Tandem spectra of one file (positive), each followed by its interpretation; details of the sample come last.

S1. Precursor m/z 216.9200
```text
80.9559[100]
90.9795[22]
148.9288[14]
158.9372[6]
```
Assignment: Reads as inorganic or metal-containing ion. A better scan would help confirm this. Elutes at 1.8 min.

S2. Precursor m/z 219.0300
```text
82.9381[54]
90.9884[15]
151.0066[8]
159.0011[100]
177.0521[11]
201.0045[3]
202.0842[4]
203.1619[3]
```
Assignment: Reads as inorganic or metal-containing ion. A better scan would help confirm this. Elutes at 1.8 min.

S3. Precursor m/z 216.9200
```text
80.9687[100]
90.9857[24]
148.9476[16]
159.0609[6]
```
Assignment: Reads as inorganic or metal-containing ion. A better scan would help confirm this. Elutes at 1.8 min.

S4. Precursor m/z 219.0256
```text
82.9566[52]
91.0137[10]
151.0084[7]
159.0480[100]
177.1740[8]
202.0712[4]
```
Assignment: Reads as inorganic or metal-containing ion. A better scan would help confirm this. Elutes at 1.8 min.

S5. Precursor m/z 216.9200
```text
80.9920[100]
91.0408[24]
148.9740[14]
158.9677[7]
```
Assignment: Reads as inorganic or metal-containing ion. A better scan would help confirm this. Elutes at 1.8 min.

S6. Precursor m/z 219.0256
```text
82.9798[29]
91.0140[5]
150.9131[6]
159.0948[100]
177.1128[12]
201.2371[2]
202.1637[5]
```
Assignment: Reads as inorganic or metal-containing ion. A better scan would help confirm this. Elutes at 1.8 min.

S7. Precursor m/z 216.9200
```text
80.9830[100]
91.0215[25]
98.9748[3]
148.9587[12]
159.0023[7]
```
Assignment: Reads as inorganic or metal-containing ion. A better scan would help confirm this. Elutes at 1.8 min.

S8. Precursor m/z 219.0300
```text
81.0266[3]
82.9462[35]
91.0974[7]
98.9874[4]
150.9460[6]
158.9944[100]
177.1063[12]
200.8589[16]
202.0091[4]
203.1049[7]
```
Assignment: Reads as inorganic or metal-containing ion. A better scan would help confirm this. Elutes at 1.9 min.

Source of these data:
Organism: Homo sapiens
Instrument: LTQ Orbitrap Velos (Thermo Scientific)
Sample: material: maternal plasma
Data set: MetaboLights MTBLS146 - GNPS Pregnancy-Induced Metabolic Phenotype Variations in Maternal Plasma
